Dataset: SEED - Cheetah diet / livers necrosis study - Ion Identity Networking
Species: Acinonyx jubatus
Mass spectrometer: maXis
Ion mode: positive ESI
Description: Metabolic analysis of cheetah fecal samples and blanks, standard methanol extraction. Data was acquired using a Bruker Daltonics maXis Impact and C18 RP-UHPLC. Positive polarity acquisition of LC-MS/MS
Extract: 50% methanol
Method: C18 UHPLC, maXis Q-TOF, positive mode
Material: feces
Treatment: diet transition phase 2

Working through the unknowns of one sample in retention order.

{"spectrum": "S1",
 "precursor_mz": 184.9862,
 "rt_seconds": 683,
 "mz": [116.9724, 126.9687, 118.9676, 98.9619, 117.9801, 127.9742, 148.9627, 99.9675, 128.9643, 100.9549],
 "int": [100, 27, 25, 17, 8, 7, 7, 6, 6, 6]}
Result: Reads as inorganic or metal-containing ion.

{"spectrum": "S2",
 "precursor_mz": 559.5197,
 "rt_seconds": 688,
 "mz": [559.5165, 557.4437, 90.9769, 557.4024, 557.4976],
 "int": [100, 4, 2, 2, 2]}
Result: Reads as inorganic or metal-containing ion. This scan alone may not settle the call.

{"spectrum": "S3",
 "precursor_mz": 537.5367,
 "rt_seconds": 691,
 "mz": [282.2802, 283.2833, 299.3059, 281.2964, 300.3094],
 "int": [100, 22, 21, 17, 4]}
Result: Tentatively N-[2-(hexadecanoylamino)ethyl]hexadecanamide, CCCCCCCCCCCCCCCC(=O)NCCNC(=O)CCCCCCCCCCCCCCC or a related isomer (C34H68N2O2, [M+H]+). Likely class: Fatty Acyls.
Peaks: 299.3059: C18H39N2O+; 282.2802: C18H36NO+
Chance of each structure for C34H68N2O2 [M+H]+: 68% N-[2-(hexadecanoylamino)ethyl]hexadecanamide, CCCCCCCCCCCCCCCC(=O)NCCNC(=O)CCCCCCCCCCCCCCC; 32% something else

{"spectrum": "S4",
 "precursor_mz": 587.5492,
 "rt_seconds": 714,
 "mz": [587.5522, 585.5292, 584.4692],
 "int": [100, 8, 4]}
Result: Reads as inorganic or metal-containing ion. This scan alone may not settle the call.

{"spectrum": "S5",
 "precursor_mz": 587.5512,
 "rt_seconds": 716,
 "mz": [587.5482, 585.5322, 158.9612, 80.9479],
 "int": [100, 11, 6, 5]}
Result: Reads as inorganic or metal-containing ion. This scan alone may not settle the call.

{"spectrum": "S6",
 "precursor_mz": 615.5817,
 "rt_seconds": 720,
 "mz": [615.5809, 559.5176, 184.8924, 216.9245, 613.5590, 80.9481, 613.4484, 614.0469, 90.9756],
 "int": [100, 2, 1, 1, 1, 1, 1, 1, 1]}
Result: The ion is C38H76N2NaO2+. This ion alone may not settle the call.

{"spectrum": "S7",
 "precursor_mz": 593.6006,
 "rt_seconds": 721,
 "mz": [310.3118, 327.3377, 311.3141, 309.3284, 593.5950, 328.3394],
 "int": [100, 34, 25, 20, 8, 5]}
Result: The ion is C38H77N2O2+.

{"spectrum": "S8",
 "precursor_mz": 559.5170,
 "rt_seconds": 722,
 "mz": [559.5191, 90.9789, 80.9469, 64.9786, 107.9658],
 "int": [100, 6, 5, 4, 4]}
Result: Reads as inorganic or metal-containing ion.
